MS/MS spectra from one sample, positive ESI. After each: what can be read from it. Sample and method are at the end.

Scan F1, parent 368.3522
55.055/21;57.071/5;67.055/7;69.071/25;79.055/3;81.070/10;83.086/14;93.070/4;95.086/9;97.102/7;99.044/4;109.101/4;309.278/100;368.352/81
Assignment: A weak lead: FA 18:1 ester of choline, C23H46NO2, [M]+. (p = 0.63). Retention 6.9 min.
Peak assignments: 368.352 C23H46NO2+ (precursor) | 309.278 C20H37O2+ (loss of C3H9N) | 109.101 C8H13+ | 97.102 C7H13+ | 95.086 C7H11+ | 93.070 C7H9+ | 83.086 C6H11+ | 81.070 C6H9+ | 69.071 C5H9+ | 67.055 C5H7+ | 57.071 C4H9+ | 55.055 C4H7+

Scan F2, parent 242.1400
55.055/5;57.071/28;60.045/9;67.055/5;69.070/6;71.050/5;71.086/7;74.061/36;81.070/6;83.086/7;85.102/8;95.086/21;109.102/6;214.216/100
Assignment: Fragments with one fitting formula: 109.102 C8H13+, 95.086 C7H11+, 85.102 C6H13+, 83.086 C6H11+, 81.070 C6H9+, 74.061 C3H8NO+, 71.086 C5H11+, 71.050 C4H7O+, 69.070 C5H9+, 67.055 C5H7+, 60.045 C2H6NO+, 57.071 C4H9+. Retention 8.3 min.

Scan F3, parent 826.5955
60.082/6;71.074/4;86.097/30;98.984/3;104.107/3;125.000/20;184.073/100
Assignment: C46H85NO9P+; most likely C46H84NO9P as [M+H]+. No structure assigned. (p = 0.87). Retention 8.6 min.
Peak assignments: 184.073 C5H15NO4P+ | 125.000 C2H6O4P+ | 86.097 C5H12N+ | 60.082 C3H10N+

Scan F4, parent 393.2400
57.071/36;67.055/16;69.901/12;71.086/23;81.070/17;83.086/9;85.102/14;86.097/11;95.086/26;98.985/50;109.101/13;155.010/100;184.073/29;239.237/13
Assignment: Fragments with one fitting formula: 109.101 C8H13+, 95.086 C7H11+, 86.097 C5H12N+, 85.102 C6H13+, 83.086 C6H11+, 81.070 C6H9+, 71.086 C5H11+, 67.055 C5H7+, 57.071 C4H9+. Retention 8.7 min.

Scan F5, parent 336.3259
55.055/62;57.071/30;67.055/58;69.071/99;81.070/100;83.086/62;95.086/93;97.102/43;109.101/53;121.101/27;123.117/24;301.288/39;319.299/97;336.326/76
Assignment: A weak lead: FA 22:2 amide, C22H41NO, [M+H]+. (p = 0.61). Retention 8.9 min.
Peak assignments: 336.326 C22H42NO+ (precursor) | 319.299 C22H39O+ (loss of NH3) | 123.117 C9H15+ | 121.101 C9H13+ | 109.101 C8H13+ | 97.102 C7H13+ | 95.086 C7H11+ | 83.086 C6H11+ | 81.070 C6H9+ | 69.071 C5H9+ | 67.055 C5H7+ | 57.071 C4H9+ | 55.055 C4H7+

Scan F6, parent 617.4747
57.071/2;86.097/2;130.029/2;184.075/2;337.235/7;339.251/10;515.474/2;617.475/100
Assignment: Fragments with one fitting formula: 86.097 C5H12N+, 57.071 C4H9+. Retention 9.1 min.

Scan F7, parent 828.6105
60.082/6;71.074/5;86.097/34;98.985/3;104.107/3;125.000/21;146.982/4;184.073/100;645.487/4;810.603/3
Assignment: Fragments with one fitting formula: 86.097 C5H12N+, 60.082 C3H10N+. Retention 9.3 min.

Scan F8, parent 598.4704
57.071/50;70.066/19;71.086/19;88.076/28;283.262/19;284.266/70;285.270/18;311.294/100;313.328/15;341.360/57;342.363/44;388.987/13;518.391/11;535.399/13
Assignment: Fragments with one fitting formula: 88.076 C4H10NO+, 71.086 C5H11+, 70.066 C4H8N+, 57.071 C4H9+. Commonly read as 70.066 (proline immonium), though other structures fit. Retention 9.6 min.

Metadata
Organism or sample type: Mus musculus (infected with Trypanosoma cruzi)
Instrument: Q Exactive
Study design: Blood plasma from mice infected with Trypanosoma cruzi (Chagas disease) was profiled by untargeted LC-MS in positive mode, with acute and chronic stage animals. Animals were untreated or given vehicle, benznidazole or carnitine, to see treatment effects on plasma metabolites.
Run details: method: polar C18, positive mode, Q Exactive; run type: standard; material: blood plasma; extract: methanol (100%)
Title: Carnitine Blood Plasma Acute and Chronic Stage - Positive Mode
